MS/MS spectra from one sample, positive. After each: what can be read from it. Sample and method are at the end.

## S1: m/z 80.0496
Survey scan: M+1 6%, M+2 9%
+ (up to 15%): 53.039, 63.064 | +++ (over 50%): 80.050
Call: Mass differences fit HCN to 53.039. Ion formula C5H6N+; adduct and structure open. This scan alone may not settle the call. Confidence 0.98. RT 2.5 min. CE 35.

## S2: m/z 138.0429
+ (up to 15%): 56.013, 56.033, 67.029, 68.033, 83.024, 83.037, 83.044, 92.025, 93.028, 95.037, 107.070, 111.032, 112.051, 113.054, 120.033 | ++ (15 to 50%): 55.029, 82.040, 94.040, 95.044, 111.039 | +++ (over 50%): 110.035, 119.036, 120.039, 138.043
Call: No confident formula. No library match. The spectrum may be mixed. RT 2.5 min. CE 35.

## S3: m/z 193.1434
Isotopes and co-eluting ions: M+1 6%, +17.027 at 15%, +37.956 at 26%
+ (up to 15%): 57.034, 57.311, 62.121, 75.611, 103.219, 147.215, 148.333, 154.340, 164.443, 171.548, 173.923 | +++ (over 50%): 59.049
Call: C9H21O4+; most likely C9H20O4 as [M+H]+. No structure assigned. Confidence 0.72. RT 2.5 min. CE 35.
Structure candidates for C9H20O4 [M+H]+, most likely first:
  30% 2-[2-(2-hydroxypropoxy)propoxy]propan-1-ol, CC(O)COC(C)COC(C)CO
  11% 3-[3-(3-hydroxypropoxy)propoxy]propan-1-ol, OCCCOCCCOCCCO
  3% CC(CO)OCCCOCCCO (in silico)
  56% other

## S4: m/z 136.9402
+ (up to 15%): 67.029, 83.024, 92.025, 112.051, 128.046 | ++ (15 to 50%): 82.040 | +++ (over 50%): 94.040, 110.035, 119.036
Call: No confident formula. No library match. The spectrum may be mixed. RT 2.6 min. CE 35.

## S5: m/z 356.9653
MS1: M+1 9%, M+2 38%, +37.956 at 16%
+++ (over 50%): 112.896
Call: Reads as inorganic or metal-containing ion. Confidence 0.65. RT 2.6 min. CE 35.

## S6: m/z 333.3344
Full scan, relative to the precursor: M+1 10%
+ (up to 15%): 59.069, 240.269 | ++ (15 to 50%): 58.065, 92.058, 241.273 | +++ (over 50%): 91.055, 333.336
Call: [M]+ of C23H42N; probably Benzyl-dimethyl-tetradecylammonium, CCCCCCCCCCCCCC[N+](C)(C)Cc1ccccc1 or a near isomer. The selected precursor is its M+1 isotope peak. Confidence 0.79. RT 2.6 min. CE 35.

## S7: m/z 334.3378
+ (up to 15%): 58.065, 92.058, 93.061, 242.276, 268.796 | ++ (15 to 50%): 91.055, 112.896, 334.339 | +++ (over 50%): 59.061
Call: No confident formula. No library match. The spectrum may be mixed. RT 2.7 min. CE 35.

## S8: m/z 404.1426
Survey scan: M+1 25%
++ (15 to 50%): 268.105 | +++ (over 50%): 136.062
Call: No confident formula. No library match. RT 2.7 min. CE 35.

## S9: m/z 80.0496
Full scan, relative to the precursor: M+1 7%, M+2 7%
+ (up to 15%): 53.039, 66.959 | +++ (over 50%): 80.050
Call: Mass differences fit HCN to 53.039. Ion formula C5H6N+; adduct and structure open. This scan alone may not settle the call. Confidence 0.97. RT 2.7 min. CE 35.

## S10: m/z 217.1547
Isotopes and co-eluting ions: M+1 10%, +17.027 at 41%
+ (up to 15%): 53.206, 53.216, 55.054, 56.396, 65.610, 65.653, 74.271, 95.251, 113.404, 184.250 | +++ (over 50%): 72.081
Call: Best ion formula, uncertain: C10H21N2O3+. Confidence 0.84. RT 2.7 min. CE 35.
Structure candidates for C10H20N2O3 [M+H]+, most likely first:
  18% Valylvaline, CC(C)C(N)C(=O)NC(C(=O)O)C(C)C
  82% other

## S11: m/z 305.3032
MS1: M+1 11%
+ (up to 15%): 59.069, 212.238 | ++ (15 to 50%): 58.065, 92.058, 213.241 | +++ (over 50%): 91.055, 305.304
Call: Ion formula C21H38N+; adduct and structure open. The selected precursor is its M+1 isotope peak. Confidence 0.98. RT 2.7 min. CE 35.

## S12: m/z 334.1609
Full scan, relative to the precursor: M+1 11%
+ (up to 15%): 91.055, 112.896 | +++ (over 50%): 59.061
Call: Candidate ion formulas, none certain: C13H24N3O7+, score 0.77. The first would be C13H23N3O7 as [M+H]+. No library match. RT 2.7 min. CE 35.

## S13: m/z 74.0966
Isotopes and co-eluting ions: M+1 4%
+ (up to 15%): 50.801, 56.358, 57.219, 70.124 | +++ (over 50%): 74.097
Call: Ion formula C4H12N+; adduct and structure open. This scan alone may not settle the call. RT 2.8 min. CE 35.

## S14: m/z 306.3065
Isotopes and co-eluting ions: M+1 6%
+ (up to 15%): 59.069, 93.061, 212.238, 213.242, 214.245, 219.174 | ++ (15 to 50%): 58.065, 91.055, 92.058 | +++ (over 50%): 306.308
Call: No confident formula. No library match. RT 2.8 min. CE 35.

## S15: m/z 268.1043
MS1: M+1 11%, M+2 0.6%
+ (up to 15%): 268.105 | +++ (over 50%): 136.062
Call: Mass differences fit C5H8O4 to 136.062. Ion formula C10H14N5O4+; adduct and structure open. This scan alone may not settle the call. Confidence 0.97. RT 2.8 min. CE 35.
Structure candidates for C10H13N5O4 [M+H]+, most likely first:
  14% 2-(hydroxymethyl)-5-(2-imino-1H-purin-9-yl)oxolane-3,4-diol, N=c1nc2c(c[nH]1)ncn2C1OC(CO)C(O)C1O
  6% Adenosine, Nc1ncnc2c1ncn2C1OC(CO)C(O)C1O
  5% 2-(6-aminopurin-9-yl)-5-methoxyoxolane-3,4-diol, COC1OC(n2cnc3c(N)ncnc32)C(O)C1O
  75% other

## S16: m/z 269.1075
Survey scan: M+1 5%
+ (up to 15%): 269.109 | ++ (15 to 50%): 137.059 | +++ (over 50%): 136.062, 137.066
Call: Mass differences fit C5H8O4 to 137.066. Ion formula C10H14N5O4+; adduct and structure open. The selected precursor is its M+1 isotope peak. Confidence 0.95. RT 2.8 min. CE 35.

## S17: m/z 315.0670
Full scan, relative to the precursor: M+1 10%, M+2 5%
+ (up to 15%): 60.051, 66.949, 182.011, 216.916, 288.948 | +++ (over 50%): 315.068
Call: Reads as inorganic or metal-containing ion. Confidence 0.65. RT 2.8 min. CE 35.

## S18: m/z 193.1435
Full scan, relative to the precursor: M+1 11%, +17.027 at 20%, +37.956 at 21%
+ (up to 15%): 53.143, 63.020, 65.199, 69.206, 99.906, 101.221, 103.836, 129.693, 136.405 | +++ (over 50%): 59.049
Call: Ion formula C9H21O4+; adduct and structure open. Confidence 0.98. RT 2.8 min. CE 35.

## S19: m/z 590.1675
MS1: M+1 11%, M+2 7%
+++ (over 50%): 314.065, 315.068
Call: Candidate ion formulas, none certain: C19H32N3O18+, score 0.66. The first would be C19H31N3O18 as [M+H]+. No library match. RT 2.8 min. CE 35.

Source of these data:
Source: Vibrio cholerae
Acquired on: Thermo Fusion Orbitrap
Study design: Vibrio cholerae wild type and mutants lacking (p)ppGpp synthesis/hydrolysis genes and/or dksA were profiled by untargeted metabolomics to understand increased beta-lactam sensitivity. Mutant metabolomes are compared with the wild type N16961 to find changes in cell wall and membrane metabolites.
Sample metadata: material: bacterial cells; strain: N16961 background; method: hilic pos
Title: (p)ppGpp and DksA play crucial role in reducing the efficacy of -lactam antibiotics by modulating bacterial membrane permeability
